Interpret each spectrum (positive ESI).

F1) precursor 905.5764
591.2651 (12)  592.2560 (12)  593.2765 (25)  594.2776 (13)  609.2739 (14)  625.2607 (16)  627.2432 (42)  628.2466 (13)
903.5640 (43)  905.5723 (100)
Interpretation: Ion formula probably C55H77N4O7+. Another ion of the same compound would help confirm this. Observed at 616 s.

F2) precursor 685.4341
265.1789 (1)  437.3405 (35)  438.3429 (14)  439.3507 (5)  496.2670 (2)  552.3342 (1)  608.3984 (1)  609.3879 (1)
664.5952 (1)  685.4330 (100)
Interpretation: Ion formula probably C42H63NaO4P+. Another ion of the same compound would help confirm this. Observed at 619 s.

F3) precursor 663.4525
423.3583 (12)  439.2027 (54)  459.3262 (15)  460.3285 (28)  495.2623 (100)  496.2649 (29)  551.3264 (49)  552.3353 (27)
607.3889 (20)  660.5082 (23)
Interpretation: Composition C42H64O4P+; not identified further. Observed at 619 s.

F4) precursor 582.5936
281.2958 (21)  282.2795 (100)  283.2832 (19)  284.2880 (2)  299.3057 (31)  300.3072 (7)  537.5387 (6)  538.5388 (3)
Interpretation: [M+NH4]+ of C36H72N2O2; probably N-[2-(hexadecanoylamino)ethyl]octadecanamide, CCCCCCCCCCCCCCCCCC(=O)NCCNC(=O)CCCCCCCCCCCCCCC or a near isomer. Confidence 0.71. Observed at 626 s.
Candidates for C36H72N2O2 [M+NH4]+, with the chance of each: N-[2-(hexadecanoylamino)ethyl]octadecanamide, CCCCCCCCCCCCCCCCCC(=O)NCCNC(=O)CCCCCCCCCCCCCCC 0.71; something else 0.29
Peak assignments: m/z 299.3057 C18H39N2O+; m/z 282.2795 C18H36NO+; m/z 281.2958 C18H37N2+

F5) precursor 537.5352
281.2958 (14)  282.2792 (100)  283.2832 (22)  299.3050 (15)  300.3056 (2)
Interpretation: Tentatively N-[2-(hexadecanoylamino)ethyl]hexadecanamide, CCCCCCCCCCCCCCCC(=O)NCCNC(=O)CCCCCCCCCCCCCCC or a related isomer (C34H68N2O2, [M+H]+). Likely class: Fatty Acyls. Confidence 0.68. Observed at 627 s.
Candidates for C34H68N2O2 [M+H]+, with the chance of each: N-[2-(hexadecanoylamino)ethyl]hexadecanamide, CCCCCCCCCCCCCCCC(=O)NCCNC(=O)CCCCCCCCCCCCCCC 0.68; something else 0.32
Peak assignments: m/z 299.3050 C18H39N2O+; m/z 282.2792 C18H36NO+; m/z 281.2958 C18H37N2+

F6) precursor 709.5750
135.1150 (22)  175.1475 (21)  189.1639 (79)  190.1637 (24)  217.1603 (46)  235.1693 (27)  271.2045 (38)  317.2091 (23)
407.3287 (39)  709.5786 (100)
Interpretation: C46H77O5+; most likely C46H76O5 as [M+H]+. No structure assigned. Observed at 629 s.

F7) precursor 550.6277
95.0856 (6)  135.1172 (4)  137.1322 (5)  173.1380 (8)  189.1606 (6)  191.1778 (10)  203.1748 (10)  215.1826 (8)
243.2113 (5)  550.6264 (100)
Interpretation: Ion formula probably C38H80N+. Observed at 630 s.

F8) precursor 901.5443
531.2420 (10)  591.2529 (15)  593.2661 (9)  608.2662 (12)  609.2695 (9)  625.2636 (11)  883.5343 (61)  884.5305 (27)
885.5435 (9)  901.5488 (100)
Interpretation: Ion formula probably C55H73N4O7+. A better scan would help confirm this. Confidence 0.73. Observed at 639 s.
Peak assignments: m/z 901.5488 C55H73N4O7+ (precursor); m/z 883.5343 C55H71N4O6+ (loss of H2O); m/z 625.2636 C35H37N4O7+; m/z 609.2695 C35H37N4O6+; m/z 608.2662 C37H38NO7+; m/z 593.2661 C36H37N2O6+; m/z 531.2420 C35H33NO4+•

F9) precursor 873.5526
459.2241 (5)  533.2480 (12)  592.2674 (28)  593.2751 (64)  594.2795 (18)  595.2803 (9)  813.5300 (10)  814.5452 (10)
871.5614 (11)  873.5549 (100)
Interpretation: Reads as siloxane background ion. A better scan would help confirm this. Confidence 0.93. Observed at 642 s.

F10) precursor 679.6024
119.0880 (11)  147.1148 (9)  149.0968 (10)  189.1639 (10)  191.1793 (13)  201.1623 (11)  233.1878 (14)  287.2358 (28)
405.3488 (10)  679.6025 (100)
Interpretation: Ion formula probably C46H79O3+. Observed at 642 s.

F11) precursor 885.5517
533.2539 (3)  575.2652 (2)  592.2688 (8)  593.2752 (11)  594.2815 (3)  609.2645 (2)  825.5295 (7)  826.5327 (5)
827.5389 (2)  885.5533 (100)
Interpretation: C55H73N4O6+; most likely C55H72N4O6 as [M+H]+. No structure assigned. Likely class: Tetrapyrroles and derivatives. A better scan would help confirm this. Confidence 0.75. Observed at 649 s.
Candidates for C55H72N4O6 [M+H]+, with the chance of each: Pheophytin-b, C=Cc1c(C)c2cc3nc(c4c5[nH]c(cc6nc(cc1[nH]2)C(C=O)=C6CC)c(C)c5C(=O)C4C(=O)OC)C(CCC(=O)OCC=C(C)CCCC(C)CCCC(C)CCCC(C)C)C3C 0.16; C=CC1=C(C)c2cc3[nH]c(c4c5nc(cc6[nH]c(cc1n2)c(C=O)c6CC)C(C)=C5C(=O)C4C(=O)OC)C(CCC(=O)OCC=C(C)CCCC(C)CCCC(C)CCCC(C)C)C3C 0.08; CCC1=C(C)c2cc3[nH]c(cc4nc(c5c6[nH]c(cc1n2)c(C)c6C(O)=C5C(=O)OC)C(CCC(=O)OCC=C(C)CCCC(C)CCCC(C)CCCC(C)C)=C4C)c(C)c3C(C)=O 0.03; CCC1=C(C)c2cc3[nH]c(cc4nc(c5c6[nH]c(cc1n2)c(C)c6C(=O)C=5C(=O)OC)C(CCC(=O)OCC=C(C)CCCC(C)CCCC(C)CCCC(C)C)=C4C)c(C)c3=C(C)O 0.03; C=CC1=C(CO)c2cc3[nH]c(cc4nc(c5c6[nH]c(cc1n2)c(C)c6C(O)=C5C(=O)OC)C(CCC(=O)OCC=C(C)CCCC(C)CCCC(C)CCCC(C)C)C4C)c(C)c3C=C 0.03; something else 0.67
Peak assignments: m/z 885.5533 C55H73N4O6+ (precursor); m/z 825.5295 C53H69N4O4+ (loss of C2H4O2); m/z 593.2752 C35H37N4O5+; m/z 592.2688 C37H38NO6+; m/z 575.2652 C35H35N4O4+; m/z 533.2539 C33H33N4O3+

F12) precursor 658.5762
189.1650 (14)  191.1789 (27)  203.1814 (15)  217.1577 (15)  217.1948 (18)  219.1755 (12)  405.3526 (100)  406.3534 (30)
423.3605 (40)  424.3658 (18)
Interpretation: Composition C42H76NO4+; not identified further. Some main peaks are unassigned, so the spectrum may be mixed. Observed at 651 s.

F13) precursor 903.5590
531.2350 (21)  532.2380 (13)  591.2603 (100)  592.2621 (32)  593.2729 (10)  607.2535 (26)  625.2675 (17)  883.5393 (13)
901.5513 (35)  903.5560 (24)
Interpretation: Ion formula probably C55H75N4O7+. A better scan would help confirm this. Confidence 0.76. Observed at 654 s.
Peak assignments: m/z 625.2675 C35H37N4O7+; m/z 607.2535 C35H35N4O6+; m/z 593.2729 C35H37N4O5+; m/z 591.2603 C35H35N4O5+; m/z 532.2380 C34H32N2O4+•; m/z 531.2350 C32H35O7+

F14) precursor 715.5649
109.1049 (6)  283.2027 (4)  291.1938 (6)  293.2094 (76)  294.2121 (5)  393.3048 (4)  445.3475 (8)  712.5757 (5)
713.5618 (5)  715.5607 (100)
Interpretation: Ion formula probably C46H76NaO4+. A better scan would help confirm this. Confidence 0.72. Observed at 654 s.
Peak assignments: m/z 715.5607 C46H76NaO4+ (precursor); m/z 445.3475 C32H45O+; m/z 283.2027 C18H28NaO+

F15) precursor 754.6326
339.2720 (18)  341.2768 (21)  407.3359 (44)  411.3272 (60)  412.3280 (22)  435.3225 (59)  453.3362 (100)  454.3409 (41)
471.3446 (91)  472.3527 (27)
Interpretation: C48H84NO5+; most likely C48H80O5 as [M+NH4]+. No structure assigned. Confidence 0.78. Observed at 657 s.
Candidates for C48H80O5 [M+NH4]+, with the chance of each: CCCCCCCCCCCCCCCCCC(=O)OC1CCC2(C)C(CCC3(C)C2C(=O)C=C2C4CC(C)(C(=O)O)CCC4(C)CCC23C)C1(C)C 0.23; something else 0.77
Peak assignments: m/z 472.3527 C30H48O4+•; m/z 471.3446 C30H47O4+; m/z 453.3362 C30H45O3+; m/z 411.3272 C28H43O2+

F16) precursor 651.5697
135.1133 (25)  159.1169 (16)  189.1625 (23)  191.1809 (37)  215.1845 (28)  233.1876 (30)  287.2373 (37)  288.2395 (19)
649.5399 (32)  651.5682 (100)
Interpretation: Ion formula probably C44H75O3+. Observed at 660 s.

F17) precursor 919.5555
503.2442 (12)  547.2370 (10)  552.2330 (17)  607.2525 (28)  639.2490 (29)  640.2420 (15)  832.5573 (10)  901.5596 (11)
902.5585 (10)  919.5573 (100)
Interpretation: Ion formula probably C55H75N4O8+. Confidence 0.52. Observed at 660 s.
Peak assignments: m/z 919.5573 C55H75N4O8+ (precursor); m/z 902.5585 C55H74N4O7+•; m/z 832.5573 C53H74N3O5+ (loss of C2HNO3); m/z 607.2525 C35H35N4O6+; m/z 552.2330 C29H34N3O8+; m/z 547.2370 C35H33NO5+•

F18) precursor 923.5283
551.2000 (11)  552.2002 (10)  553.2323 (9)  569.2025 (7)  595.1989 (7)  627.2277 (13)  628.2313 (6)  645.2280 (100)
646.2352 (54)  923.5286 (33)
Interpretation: Ion formula probably C55H72N4NaO7+. A better scan would help confirm this. Observed at 668 s.

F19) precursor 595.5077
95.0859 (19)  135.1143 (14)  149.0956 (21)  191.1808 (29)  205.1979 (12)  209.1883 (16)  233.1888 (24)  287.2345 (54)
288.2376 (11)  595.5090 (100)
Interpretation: Ion formula probably C40H67O3+. Observed at 669 s.

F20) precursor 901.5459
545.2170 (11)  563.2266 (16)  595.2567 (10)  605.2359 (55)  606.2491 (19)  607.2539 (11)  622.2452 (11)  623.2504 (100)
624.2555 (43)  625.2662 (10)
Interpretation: Tentatively C=CC1=C(C)C2=NC1=CC1=NC(=C(CC)C1=CO)C=c1[nH]c3c(c1C)C(=O)C(O)(C(=O)OC)C=3C1=NC(=C2)C(C)C1CCC(=O)OCC=C(C)CCCC(C)CCCC(C)CCCC(C)C or a related isomer (C55H72N4O7, [M+H]+). Confidence 0.57. Observed at 680 s.
Candidates for C55H72N4O7 [M+H]+, with the chance of each: C=CC1=C(C)C2=NC1=CC1=NC(=C(CC)C1=CO)C=c1[nH]c3c(c1C)C(=O)C(O)(C(=O)OC)C=3C1=NC(=C2)C(C)C1CCC(=O)OCC=C(C)CCCC(C)CCCC(C)CCCC(C)C 0.57; something else 0.43
Peak assignments: m/z 625.2662 C35H37N4O7+; m/z 623.2504 C35H35N4O7+; m/z 607.2539 C35H35N4O6+; m/z 606.2491 C37H36NO7+; m/z 605.2359 C35H33N4O6+; m/z 595.2567 C34H35N4O6+; m/z 563.2266 C33H31N4O5+; m/z 545.2170 C33H29N4O4+

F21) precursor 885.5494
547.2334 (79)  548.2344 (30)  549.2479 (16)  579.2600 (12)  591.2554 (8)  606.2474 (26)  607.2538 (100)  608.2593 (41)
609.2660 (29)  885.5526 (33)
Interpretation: C55H73N4O6+; most likely C55H72N4O6 as [M+H]+. No structure assigned. Likely class: Tetrapyrroles and derivatives. Confidence 0.89. Observed at 687 s.
Candidates for C55H72N4O6 [M+H]+, with the chance of each: C=CC1=C(C)C2=NC1=CC1=NC(=C(CC)C1=CO)C=c1[nH]c3c(c1C)C(=O)C(C(=O)OC)C=3C1=NC(=C2)C(C)C1CCC(=O)OCC=C(C)CCCC(C)CCCC(C)CCCC(C)C 0.30; C=CC1=C(C)C2=NC1=CC1=NC(=CC3=NC4=C(C5=NC(=C2)C(C)C5CCC(=O)OCC=C(C)CCCC(C)CCCC(C)CCCC(C)C)C(O)(C(=O)OC)C(=O)C4=C3C)C(CC)=C1C 0.07; C=CC1=C2C=C3N=C(C=c4[nH]c5c(c4C)C(=O)C(C(=O)OC)C=5C4=NC(=CC(=N2)C1=CO)C(C)C4CCC(=O)OCC=C(C)CCCC(C)CCCC(C)CCCC(C)C)C(CC)=C3C 0.04; something else 0.59
Peak assignments: m/z 885.5526 C55H73N4O6+ (precursor); m/z 607.2538 C35H35N4O6+; m/z 606.2474 C35H34N4O6+•; m/z 579.2600 C34H35N4O5+; m/z 549.2479 C33H33N4O4+; m/z 547.2334 C33H31N4O4+

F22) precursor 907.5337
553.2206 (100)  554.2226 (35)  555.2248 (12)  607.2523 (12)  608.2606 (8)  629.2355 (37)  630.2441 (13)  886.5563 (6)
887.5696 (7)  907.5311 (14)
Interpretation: Ion formula probably C55H72N4NaO6+. Likely class: Tetrapyrroles and derivatives. Confidence 0.72. Observed at 687 s.
Candidates for C55H72N4O6 [M+Na]+, with the chance of each: Pheophytin-b, C=Cc1c(C)c2cc3nc(c4c5[nH]c(cc6nc(cc1[nH]2)C(C=O)=C6CC)c(C)c5C(=O)C4C(=O)OC)C(CCC(=O)OCC=C(C)CCCC(C)CCCC(C)CCCC(C)C)C3C 0.23; C=CC1=C(C)C2=NC1=CC1=NC(=CC3=NC4=C(C5=NC(=C2)C(C)C5CC(O)C(=O)OCC=C(C)CCCC(C)CCCC(C)CCCC(C)C)C(C(=O)OC)C(=O)C4=C3C)C(CC)=C1C 0.04; something else 0.73
Peak assignments: m/z 907.5311 C55H72N4NaO6+ (precursor); m/z 629.2355 C35H34N4NaO6+

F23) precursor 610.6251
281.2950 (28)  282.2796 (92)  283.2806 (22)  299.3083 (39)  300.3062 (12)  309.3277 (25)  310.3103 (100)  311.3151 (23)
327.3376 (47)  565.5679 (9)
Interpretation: Tentative formulas, best first: C38H80N3O2+, score 0.10. Observed at 689 s.

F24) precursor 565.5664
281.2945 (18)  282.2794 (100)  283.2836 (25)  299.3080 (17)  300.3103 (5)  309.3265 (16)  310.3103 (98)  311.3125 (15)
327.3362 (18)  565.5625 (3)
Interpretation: [M+H]+ of C36H72N2O2; probably N-[2-(hexadecanoylamino)ethyl]octadecanamide, CCCCCCCCCCCCCCCCCC(=O)NCCNC(=O)CCCCCCCCCCCCCCC or a near isomer. Likely class: Fatty Acyls. Confidence 0.73. Observed at 690 s.
Candidates for C36H72N2O2 [M+H]+, with the chance of each: N-[2-(hexadecanoylamino)ethyl]octadecanamide, CCCCCCCCCCCCCCCCCC(=O)NCCNC(=O)CCCCCCCCCCCCCCC 0.73; something else 0.27
Peak assignments: m/z 565.5625 C36H73N2O2+ (precursor); m/z 327.3362 C20H43N2O+; m/z 310.3103 C20H40NO+; m/z 309.3265 C20H41N2+; m/z 282.2794 C18H36NO+; m/z 281.2945 C18H37N2+

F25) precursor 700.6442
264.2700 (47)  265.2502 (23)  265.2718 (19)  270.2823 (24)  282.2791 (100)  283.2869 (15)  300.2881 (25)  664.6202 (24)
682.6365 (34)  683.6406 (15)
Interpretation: Composition C42H86NO6+; not identified further. A better scan would help confirm this. Confidence 0.96. Observed at 695 s.
Peak assignments: m/z 682.6365 C42H84NO5+ (loss of H2O); m/z 664.6202 C42H82NO4+ (loss of 2 H2O); m/z 300.2881 C18H38NO2+; m/z 282.2791 C18H36NO+

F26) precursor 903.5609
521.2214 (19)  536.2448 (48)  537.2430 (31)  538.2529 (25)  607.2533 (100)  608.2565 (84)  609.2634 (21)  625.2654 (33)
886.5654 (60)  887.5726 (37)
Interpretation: Reads as siloxane background ion. A better scan would help confirm this. Confidence 0.93. Observed at 699 s.

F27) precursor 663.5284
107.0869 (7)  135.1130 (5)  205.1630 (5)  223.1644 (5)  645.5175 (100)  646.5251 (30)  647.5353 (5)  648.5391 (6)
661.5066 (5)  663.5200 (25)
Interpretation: Reads as inorganic or metal-containing ion. Confidence 0.80. Observed at 705 s.

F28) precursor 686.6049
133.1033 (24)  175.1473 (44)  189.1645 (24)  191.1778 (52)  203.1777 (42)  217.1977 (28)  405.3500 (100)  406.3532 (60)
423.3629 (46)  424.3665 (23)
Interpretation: Ion formula probably C44H80NO4+. A better scan would help confirm this. Some main peaks are unassigned, so the spectrum may be mixed. Observed at 706 s.

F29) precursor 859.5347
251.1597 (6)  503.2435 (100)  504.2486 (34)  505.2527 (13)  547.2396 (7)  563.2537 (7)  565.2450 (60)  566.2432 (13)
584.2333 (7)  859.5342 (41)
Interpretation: C53H71N4O6+; most likely C53H70N4O6 as [M+H]+. No structure assigned. Confidence 0.75. Observed at 708 s.
Peak assignments: m/z 859.5342 C53H71N4O6+ (precursor); m/z 566.2432 C34H34N2O6+•; m/z 565.2450 C33H33N4O5+; m/z 563.2537 C35H35N2O5+; m/z 251.1597 C10H23N2O5+

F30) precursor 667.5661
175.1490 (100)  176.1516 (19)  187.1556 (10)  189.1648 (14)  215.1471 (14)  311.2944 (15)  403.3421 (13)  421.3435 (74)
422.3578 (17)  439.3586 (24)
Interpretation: Composition C44H75O4+; not identified further. A better scan would help confirm this. Observed at 711 s.

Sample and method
Organism: Atta texana
Instrument: maXis
Setting: fungus garden layer D
Extract: dichloromethane-methanol (2:1)
Method: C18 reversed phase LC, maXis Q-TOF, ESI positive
Material: fungus garden
Dataset: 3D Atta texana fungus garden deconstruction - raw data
